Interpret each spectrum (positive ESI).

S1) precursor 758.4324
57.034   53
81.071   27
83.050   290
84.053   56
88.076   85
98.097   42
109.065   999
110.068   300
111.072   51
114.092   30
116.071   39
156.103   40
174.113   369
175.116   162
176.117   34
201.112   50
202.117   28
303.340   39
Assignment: [M+H]+ of C38H63NO14; best candidate, uncertain: Leucomycin A7, CCC(=O)OC1C(C)OC(OC2C(C)OC(OC3C(CC=O)CC(C)C(O)C=CC=CCC(C)OC(=O)CC(O)C3OC)C(O)C2N(C)C)CC1(C)O. Observed at 333 s.
Peak formulas, by exact mass: 57.034 C3H5O+; 83.050 C5H7O+; 88.076 C4H10NO+; 98.097 C6H12N+; 109.065 C7H9O+; 174.113 C8H16NO3+; 201.112 C10H17O4+
Chance of each structure for C38H63NO14 [M+H]+: 0.66 Leucomycin A7, CCC(=O)OC1C(C)OC(OC2C(C)OC(OC3C(CC=O)CC(C)C(O)C=CC=CCC(C)OC(=O)CC(O)C3OC)C(O)C2N(C)C)CC1(C)O; 0.34 none of these

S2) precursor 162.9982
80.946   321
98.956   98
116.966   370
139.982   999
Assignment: Reads as inorganic or metal-containing ion. Observed at 335 s.

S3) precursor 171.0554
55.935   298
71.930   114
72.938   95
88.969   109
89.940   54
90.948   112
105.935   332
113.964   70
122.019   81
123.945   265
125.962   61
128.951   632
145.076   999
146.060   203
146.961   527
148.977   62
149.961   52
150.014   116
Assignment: Tentative composition C10H7N2O+. Possibly formed in the source. Much of the strong signal is not assigned to this ion. Observed at 335 s.

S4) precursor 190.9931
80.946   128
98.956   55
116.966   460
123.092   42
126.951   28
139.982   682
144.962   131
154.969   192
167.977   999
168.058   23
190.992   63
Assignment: Reads as inorganic or metal-containing ion. Observed at 336 s.

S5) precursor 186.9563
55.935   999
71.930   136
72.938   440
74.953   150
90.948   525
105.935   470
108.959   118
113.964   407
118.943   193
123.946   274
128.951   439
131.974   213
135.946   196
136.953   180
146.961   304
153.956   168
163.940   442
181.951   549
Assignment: Reads as inorganic or metal-containing ion. Observed at 337 s.

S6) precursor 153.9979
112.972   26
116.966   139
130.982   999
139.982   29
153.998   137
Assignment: Reads as inorganic or metal-containing ion. Observed at 337 s.

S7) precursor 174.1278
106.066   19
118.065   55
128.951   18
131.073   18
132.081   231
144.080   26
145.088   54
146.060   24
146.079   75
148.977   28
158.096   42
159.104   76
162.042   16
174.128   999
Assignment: Likely 2,2,4-Trimethyl-1,2-dihydroquinoline, CC1=CC(C)(C)Nc2ccccc21 (C12H15N, [M+H]+). Likely class: Quinolines and derivatives. Observed at 337 s.
Peak formulas, by exact mass: 106.066 C7H8N+ loss of C5H8; 118.065 C8H8N+ loss of C4H8; 132.081 C9H10N+ loss of C3H6; 144.080 C10H10N+ loss of C2H6; 145.088 C10H11N+•; 158.096 C11H12N+ loss of CH4; 159.104 C11H13N+•; 174.128 C12H16N+ precursor
Chance of each structure for C12H15N [M+H]+: 0.89 2,2,4-Trimethyl-1,2-dihydroquinoline, CC1=CC(C)(C)Nc2ccccc21; 0.11 none of these

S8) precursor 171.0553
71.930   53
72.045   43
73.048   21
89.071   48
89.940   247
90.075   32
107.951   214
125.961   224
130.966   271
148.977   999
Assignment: Tentative composition C10H7N2O+. Possibly formed in the source. Much of the strong signal is not assigned to this ion. Observed at 337 s.

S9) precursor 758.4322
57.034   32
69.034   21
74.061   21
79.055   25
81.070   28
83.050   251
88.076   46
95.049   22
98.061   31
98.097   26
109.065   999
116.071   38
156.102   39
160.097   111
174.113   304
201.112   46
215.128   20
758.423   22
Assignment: [M+H]+ of C38H63NO14; best candidate, uncertain: Leucomycin A7, CCC(=O)OC1C(C)OC(OC2C(C)OC(OC3C(CC=O)CC(C)C(O)C=CC=CCC(C)OC(=O)CC(O)C3OC)C(O)C2N(C)C)CC1(C)O. Observed at 338 s.
Peak formulas, by exact mass: 83.050 C5H7O+; 88.076 C4H10NO+; 109.065 C7H9O+; 160.097 C7H14NO3+; 174.113 C8H16NO3+; 201.112 C10H17O4+
Chance of each structure for C38H63NO14 [M+H]+: 0.68 Leucomycin A7, CCC(=O)OC1C(C)OC(OC2C(C)OC(OC3C(CC=O)CC(C)C(O)C=CC=CCC(C)OC(=O)CC(O)C3OC)C(O)C2N(C)C)CC1(C)O; 0.32 none of these

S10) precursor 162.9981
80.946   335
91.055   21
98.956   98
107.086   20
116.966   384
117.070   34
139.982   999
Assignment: Reads as inorganic or metal-containing ion. Observed at 341 s.

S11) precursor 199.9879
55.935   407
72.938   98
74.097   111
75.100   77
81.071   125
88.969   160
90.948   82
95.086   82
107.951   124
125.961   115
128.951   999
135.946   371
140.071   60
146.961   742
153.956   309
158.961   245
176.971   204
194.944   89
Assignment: Reads as inorganic or metal-containing ion. Observed at 341 s.

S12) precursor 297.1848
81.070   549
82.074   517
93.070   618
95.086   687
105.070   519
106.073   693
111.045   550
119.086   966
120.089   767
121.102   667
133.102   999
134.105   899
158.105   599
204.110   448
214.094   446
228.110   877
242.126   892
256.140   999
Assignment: Ion formula C20H25O2+; adduct and structure open. A better scan would help confirm this. Much of the strong signal is not assigned to this ion. Observed at 343 s.

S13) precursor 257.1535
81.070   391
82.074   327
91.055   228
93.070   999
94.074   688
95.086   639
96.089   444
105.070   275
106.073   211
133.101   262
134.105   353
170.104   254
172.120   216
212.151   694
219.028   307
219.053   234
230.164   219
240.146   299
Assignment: Ion formula C17H21O2+; adduct and structure open. A better scan would help confirm this. Much of the strong signal is not assigned to this ion. Observed at 343 s.

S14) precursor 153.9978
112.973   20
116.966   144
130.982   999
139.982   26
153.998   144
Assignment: Reads as inorganic or metal-containing ion. Observed at 343 s.

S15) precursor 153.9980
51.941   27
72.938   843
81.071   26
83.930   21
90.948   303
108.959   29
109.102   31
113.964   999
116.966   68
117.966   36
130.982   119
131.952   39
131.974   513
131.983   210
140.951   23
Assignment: Reads as inorganic or metal-containing ion. Observed at 344 s.

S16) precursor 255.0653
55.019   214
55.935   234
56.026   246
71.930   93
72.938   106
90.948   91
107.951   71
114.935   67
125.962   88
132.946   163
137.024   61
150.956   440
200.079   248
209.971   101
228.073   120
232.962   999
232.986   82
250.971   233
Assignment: Likely iron adduct ion: FeC9H20O3Na+. Observed at 344 s.

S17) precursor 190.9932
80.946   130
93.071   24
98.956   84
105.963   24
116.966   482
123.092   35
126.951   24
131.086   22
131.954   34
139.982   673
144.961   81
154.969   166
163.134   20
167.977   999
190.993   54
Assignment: Reads as inorganic or metal-containing ion. Observed at 345 s.

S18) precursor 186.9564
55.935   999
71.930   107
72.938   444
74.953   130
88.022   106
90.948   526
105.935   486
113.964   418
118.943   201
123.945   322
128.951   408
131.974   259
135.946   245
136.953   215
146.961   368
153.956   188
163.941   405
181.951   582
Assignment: Reads as inorganic or metal-containing ion. Observed at 345 s.

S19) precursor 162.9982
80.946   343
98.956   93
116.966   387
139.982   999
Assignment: Reads as inorganic or metal-containing ion. Observed at 346 s.

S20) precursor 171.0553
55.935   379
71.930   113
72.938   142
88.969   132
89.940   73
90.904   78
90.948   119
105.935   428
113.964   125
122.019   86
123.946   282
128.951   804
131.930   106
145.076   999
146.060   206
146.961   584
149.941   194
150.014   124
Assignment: No formula scored well. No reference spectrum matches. Observed at 347 s.

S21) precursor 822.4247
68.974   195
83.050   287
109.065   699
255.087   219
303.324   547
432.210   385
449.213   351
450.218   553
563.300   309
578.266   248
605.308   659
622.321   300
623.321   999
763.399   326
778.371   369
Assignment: Ion formula C40H65NNaO15+; adduct and structure open. A better scan would help confirm this. Observed at 348 s.

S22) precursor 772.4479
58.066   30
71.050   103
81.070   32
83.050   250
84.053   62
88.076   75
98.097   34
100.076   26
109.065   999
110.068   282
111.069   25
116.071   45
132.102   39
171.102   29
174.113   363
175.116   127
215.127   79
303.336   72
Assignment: [M+H]+ of C39H65NO14; a weak lead is Leucomycin A5, CCCC(=O)OC1C(C)OC(OC2C(C)OC(OC3C(CC=O)CC(C)C(O)C=CC=CCC(C)OC(=O)CC(O)C3OC)C(O)C2N(C)C)CC1(C)O or something close to it. Likely class: Organooxygen compounds. Observed at 348 s.
Peak formulas, by exact mass: 71.050 C4H7O+; 83.050 C5H7O+; 88.076 C4H10NO+; 109.065 C7H9O+; 116.071 C5H10NO2+; 174.113 C8H16NO3+; 215.127 C11H19O4+
Chance of each structure for C39H65NO14 [M+H]+: 0.38 Leucomycin A5, CCCC(=O)OC1C(C)OC(OC2C(C)OC(OC3C(CC=O)CC(C)C(O)C=CC=CCC(C)OC(=O)CC(O)C3OC)C(O)C2N(C)C)CC1(C)O; 0.06 COC1C(O)CC(=O)OC(C)CC=CC=CC(O)C(C)CC(CC=O)C1OC1OC(C)C(OC2CC(C)(O)C(OC(=O)C(C)C)C(C)O2)C(N(C)C)C1O (in silico); 0.56 none of these

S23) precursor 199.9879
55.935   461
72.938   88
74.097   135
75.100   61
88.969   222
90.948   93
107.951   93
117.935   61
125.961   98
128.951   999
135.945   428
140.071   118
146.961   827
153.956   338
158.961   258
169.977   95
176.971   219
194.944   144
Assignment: Reads as inorganic or metal-containing ion. Observed at 349 s.

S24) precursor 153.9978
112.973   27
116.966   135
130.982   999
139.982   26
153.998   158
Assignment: Reads as inorganic or metal-containing ion. Observed at 349 s.

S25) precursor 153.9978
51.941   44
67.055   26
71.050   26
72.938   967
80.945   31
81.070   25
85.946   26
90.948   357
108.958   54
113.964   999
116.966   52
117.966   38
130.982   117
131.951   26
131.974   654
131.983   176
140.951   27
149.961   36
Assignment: Reads as inorganic or metal-containing ion. Observed at 350 s.

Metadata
Instrument: Q Exactive HF
Preparation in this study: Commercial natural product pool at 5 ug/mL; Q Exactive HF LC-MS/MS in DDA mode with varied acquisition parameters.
Material: commercial natural products pool
Dose: 5 ug/mL
Method: DDA, isotope exclusion off
Title: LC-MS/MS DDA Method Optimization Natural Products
Keywords: Natural compounds, Parameters, DDA
